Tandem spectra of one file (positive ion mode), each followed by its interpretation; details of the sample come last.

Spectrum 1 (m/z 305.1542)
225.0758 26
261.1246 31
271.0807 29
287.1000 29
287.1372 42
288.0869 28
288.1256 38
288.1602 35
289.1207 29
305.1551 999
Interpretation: Formula: undetermined. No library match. Elutes at 2.7 min.

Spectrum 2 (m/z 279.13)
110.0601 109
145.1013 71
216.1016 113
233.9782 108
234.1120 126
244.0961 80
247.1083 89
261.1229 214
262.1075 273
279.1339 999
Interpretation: Formula: undetermined. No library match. Elutes at 2.7 min.

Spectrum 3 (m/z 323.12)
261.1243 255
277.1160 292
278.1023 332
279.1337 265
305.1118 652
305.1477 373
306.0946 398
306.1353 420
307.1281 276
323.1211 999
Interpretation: Formula: undetermined. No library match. Elutes at 2.7 min.

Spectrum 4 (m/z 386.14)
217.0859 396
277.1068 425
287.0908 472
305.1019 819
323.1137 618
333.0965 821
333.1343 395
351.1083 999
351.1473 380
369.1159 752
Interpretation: Probably not a sample metabolite as such: calcium adduct ion, CaC17H29NO4Cl+. This scan alone may not settle the call. (p = 0.65). Elutes at 2.7 min.

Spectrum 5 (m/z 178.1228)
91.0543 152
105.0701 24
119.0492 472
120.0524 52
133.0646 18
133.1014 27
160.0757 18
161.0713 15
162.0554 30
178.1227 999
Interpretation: Low-mass fragments fit 133.1014 C10H13+, 91.0543 C7H7+. Often a marker: 91.0543 (benzyl or tropylium); isomers are possible. Formula: undetermined. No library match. Elutes at 2.7 min.

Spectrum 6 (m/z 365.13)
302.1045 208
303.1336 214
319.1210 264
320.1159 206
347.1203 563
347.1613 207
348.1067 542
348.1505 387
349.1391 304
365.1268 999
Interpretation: Probably not a sample metabolite as such: calcium adduct ion, CaC12H27N3O5S+. (p = 0.52). Elutes at 2.8 min.

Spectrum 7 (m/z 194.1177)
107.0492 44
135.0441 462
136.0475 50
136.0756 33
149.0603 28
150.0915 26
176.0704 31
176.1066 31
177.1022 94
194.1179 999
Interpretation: Formula: undetermined. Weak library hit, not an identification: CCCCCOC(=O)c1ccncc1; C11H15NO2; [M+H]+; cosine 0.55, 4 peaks. Elutes at 2.7 min.

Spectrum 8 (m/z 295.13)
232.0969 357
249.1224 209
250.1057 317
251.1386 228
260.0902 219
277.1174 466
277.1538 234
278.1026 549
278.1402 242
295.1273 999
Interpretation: Probably not a sample metabolite as such: calcium adduct ion, CaC11H24N2O3Na+. (p = 0.52). Elutes at 2.7 min.

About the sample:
Source given for the study: environmental samples
Acquired on: Q Exactive
Preparation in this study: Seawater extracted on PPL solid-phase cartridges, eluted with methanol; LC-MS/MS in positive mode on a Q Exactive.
Method: positive mode
Extract: PPL solid-phase extraction
Material: seawater dissolved organic matter
Title: Marine DOM Hawaii K-Bay Survey
